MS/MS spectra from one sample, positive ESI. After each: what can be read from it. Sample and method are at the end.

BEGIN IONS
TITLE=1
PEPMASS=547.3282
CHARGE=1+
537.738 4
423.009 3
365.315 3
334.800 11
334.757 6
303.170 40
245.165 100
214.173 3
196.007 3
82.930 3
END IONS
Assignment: Best ion formula, uncertain: C32H43N4O4+. Estimated probability 0.73. tR 129 s.
Structure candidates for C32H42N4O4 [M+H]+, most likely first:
  CNC1CCC(C(=O)NC(Cc2cccc(OC)c2)C(=O)N2CCC(N3C(=O)C(C)(C)c4ccccc43)CC2)C1, p=0.12
  CNC1CCC(C(=O)NC(Cc2ccc(OC)cc2)C(=O)N2CCC(N3C(=O)C(C)(C)c4ccccc43)CC2)C1, p=0.05
  CNC1CCC(C(N)=O)(C(Cc2ccc(OC)cc2)C(=O)N2CCC(N3C(=O)C(C)(C)c4ccccc43)CC2)C1, p=0.04
  none of these, p=0.79
Peak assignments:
  m/z 303.170 C17H23N2O3+
  m/z 245.165 C15H21N2O+

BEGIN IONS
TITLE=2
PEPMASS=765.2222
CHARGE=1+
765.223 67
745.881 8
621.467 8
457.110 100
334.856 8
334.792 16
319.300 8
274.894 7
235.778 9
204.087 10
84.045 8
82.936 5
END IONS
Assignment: [M+Na]+ of C33H42O19; a weak lead is Troxerutin, CC1OC(OCC2OC(Oc3c(-c4ccc(OCCO)c(OCCO)c4)oc4cc(OCCO)cc(O)c4c3=O)C(O)C(O)C2O)C(O)C(O)C1O or something close to it. Likely class: Flavonoids. Estimated probability 0.61. tR 515 s.
Structure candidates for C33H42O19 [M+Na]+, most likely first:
  Troxerutin, CC1OC(OCC2OC(Oc3c(-c4ccc(OCCO)c(OCCO)c4)oc4cc(OCCO)cc(O)c4c3=O)C(O)C(O)C2O)C(O)C(O)C1O, p=0.61
  none of these, p=0.39
Peak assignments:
  m/z 765.223 precursor
  m/z 457.110 C21H22NaO10+

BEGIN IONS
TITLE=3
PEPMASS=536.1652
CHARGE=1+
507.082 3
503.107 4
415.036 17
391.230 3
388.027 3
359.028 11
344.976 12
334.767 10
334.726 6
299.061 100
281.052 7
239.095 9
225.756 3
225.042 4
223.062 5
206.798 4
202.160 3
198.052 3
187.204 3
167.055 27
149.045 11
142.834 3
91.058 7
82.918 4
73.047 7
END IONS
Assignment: Reads as siloxane background ion. Estimated probability 0.95. tR 480 s.

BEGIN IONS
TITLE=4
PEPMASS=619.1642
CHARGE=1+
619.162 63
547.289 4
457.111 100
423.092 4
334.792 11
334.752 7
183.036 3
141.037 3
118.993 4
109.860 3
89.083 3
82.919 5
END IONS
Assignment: Best ion formula, uncertain: C27H32NaO15+. Estimated probability 0.82. tR 519 s.
Peak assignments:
  m/z 619.162 precursor
  m/z 457.111 C21H22NaO10+

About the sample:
Source: Baptisia tinctoria
MS platform: Orbitrap Fusion
Study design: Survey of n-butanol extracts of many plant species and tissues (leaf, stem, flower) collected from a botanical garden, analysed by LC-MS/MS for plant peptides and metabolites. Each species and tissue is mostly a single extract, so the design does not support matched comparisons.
Material: leaf
Setting: botanical garden, adult live plants
Project: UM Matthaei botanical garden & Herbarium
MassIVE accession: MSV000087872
